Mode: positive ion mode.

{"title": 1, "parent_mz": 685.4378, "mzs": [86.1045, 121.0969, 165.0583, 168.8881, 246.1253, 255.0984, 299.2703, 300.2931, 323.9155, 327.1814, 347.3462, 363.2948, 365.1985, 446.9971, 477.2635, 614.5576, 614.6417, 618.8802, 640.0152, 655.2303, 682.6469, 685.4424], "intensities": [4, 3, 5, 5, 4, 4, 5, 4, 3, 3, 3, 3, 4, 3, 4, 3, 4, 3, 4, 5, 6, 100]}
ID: Best ion formula, uncertain: C42H63NaO4P+. Another ion of the same compound would help confirm this. Retention 694 s.

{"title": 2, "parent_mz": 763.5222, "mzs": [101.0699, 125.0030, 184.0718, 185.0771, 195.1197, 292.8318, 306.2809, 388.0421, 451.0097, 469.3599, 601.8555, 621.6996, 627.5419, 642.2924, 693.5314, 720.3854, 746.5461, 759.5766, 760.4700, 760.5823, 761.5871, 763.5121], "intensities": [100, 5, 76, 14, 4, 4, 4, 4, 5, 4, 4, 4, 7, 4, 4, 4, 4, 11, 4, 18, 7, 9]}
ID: Tentatively the lipid PS 33:2 (C39H72NO10P, [M+NH4]+). This scan alone may not settle the call. Retention 710 s.
Fragment ions: 101.0699: C4H9N2O+; 184.0718: C5H15NO4P+

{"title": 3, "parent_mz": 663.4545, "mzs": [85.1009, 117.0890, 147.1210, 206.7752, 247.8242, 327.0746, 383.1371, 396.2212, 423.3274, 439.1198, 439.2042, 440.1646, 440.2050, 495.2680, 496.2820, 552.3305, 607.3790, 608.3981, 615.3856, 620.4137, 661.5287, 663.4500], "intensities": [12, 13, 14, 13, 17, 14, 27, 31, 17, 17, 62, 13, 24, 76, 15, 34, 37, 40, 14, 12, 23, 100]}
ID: Best ion formula, uncertain: C42H64O4P+. Retention 711 s.

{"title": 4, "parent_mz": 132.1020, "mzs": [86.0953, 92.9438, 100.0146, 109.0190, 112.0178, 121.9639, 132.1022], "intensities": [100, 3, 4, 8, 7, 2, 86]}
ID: [M+H]+ of C6H13NO2; a weak lead is Leucine, CC(C)CC(N)C(=O)O or something close to it. Class: Carboxylic acids and derivatives. Retention 709 s.
Candidates for C6H13NO2 [M+H]+, with the chance of each: Leucine, CC(C)CC(N)C(=O)O: 0.62; Isoleucine, CCC(C)C(N)C(=O)O: 0.06; none of these: 0.32
Fragment ions: 86.0953: C5H12N+ (loss of CH2O2); 132.1022: precursor

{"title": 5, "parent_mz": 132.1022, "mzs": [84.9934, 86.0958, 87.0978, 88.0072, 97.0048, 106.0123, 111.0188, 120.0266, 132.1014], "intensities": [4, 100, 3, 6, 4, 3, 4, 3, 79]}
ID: [M+H]+ of C6H13NO2; a weak lead is Leucine, CC(C)CC(N)C(=O)O or something close to it. Class: Carboxylic acids and derivatives. This scan alone may not settle the call. Retention 710 s.
Candidates for C6H13NO2 [M+H]+, with the chance of each: Leucine, CC(C)CC(N)C(=O)O: 0.59; Isoleucine, CCC(C)C(N)C(=O)O: 0.05; none of these: 0.36
Fragment ions: 86.0958: C5H12N+ (loss of CH2O2); 132.1014: precursor

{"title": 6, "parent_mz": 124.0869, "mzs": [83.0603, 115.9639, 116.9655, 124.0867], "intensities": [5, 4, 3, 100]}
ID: Ion formula C6H10N3+; adduct and structure open. This scan alone may not settle the call. Retention 706 s.

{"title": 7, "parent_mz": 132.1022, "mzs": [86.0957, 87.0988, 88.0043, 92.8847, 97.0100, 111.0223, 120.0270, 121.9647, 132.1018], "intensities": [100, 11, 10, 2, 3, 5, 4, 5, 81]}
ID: [M+H]+ of C6H13NO2; a weak lead is Leucine, CC(C)CC(N)C(=O)O or something close to it. Class: Carboxylic acids and derivatives. This scan alone may not settle the call. Retention 708 s.
Candidates for C6H13NO2 [M+H]+, with the chance of each: Leucine, CC(C)CC(N)C(=O)O: 0.67; Isoleucine, CCC(C)C(N)C(=O)O: 0.04; none of these: 0.29
Fragment ions: 86.0957: C5H12N+ (loss of CH2O2); 132.1018: precursor

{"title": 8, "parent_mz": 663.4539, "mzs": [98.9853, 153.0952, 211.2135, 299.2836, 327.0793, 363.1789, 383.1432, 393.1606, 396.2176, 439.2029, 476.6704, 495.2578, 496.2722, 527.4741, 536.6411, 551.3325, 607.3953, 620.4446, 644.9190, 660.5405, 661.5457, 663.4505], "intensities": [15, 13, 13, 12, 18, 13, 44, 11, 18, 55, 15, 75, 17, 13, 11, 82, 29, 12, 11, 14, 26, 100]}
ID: Ion formula C42H64O4P+; adduct and structure open. Retention 713 s.

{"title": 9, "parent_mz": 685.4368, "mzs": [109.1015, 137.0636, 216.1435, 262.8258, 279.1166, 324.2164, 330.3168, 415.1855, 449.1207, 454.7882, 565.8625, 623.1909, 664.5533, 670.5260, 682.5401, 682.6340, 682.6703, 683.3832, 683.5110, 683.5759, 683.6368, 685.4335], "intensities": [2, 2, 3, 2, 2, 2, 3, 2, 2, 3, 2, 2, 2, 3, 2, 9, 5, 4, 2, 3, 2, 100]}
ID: Ion formula C42H63NaO4P+; adduct and structure open. Another ion of the same compound would help confirm this. Retention 695 s.

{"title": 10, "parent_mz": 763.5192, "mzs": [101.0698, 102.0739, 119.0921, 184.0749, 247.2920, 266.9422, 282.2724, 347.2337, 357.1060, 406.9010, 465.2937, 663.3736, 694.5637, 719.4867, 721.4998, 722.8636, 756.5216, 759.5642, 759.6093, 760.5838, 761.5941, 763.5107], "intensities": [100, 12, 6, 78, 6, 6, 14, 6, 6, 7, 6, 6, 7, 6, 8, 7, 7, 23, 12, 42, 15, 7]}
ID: Tentatively the lipid PS 33:2 (C39H72NO10P, [M+NH4]+). This scan alone may not settle the call. Retention 706 s.
Fragment ions: 101.0698: C4H9N2O+; 719.4867: C38H72O10P+ (loss of CH4N2); 721.4998: C38H74O10P+ (loss of CH2N2)

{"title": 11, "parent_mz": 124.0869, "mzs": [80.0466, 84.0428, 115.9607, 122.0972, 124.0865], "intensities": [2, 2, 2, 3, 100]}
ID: Ion formula C6H10N3+; adduct and structure open. This scan alone may not settle the call. Retention 703 s.

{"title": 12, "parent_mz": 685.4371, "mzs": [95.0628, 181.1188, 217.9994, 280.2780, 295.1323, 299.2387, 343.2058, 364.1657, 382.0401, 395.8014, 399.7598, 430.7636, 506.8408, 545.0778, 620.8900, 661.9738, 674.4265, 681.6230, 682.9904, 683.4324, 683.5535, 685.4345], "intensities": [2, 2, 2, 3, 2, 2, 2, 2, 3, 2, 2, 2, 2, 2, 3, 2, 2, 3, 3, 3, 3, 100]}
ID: Ion formula C42H63NaO4P+; adduct and structure open. Another ion of the same compound would help confirm this. Retention 696 s.

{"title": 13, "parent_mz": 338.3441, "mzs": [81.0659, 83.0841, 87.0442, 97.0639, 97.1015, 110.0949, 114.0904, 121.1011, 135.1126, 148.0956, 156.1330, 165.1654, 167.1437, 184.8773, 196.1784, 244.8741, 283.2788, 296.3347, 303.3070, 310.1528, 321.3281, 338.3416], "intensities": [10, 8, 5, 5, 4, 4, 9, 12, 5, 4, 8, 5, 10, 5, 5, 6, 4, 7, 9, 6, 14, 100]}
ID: Ion formula C22H44NO+; adduct and structure open. This scan alone may not settle the call. Retention 693 s.

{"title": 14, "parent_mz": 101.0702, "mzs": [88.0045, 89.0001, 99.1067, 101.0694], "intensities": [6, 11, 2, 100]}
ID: Best ion formula, uncertain: C4H9N2O+. This scan alone may not settle the call. Retention 701 s.

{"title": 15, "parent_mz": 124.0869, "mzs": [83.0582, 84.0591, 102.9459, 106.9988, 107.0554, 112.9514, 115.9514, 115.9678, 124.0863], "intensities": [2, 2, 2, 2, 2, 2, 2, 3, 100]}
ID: Best ion formula, uncertain: C6H10N3+. Retention 713 s.

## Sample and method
MS platform: maXis
Run details: method: reverse phase C18, ESI positive, maXis Impact HD; run type: blank
Title: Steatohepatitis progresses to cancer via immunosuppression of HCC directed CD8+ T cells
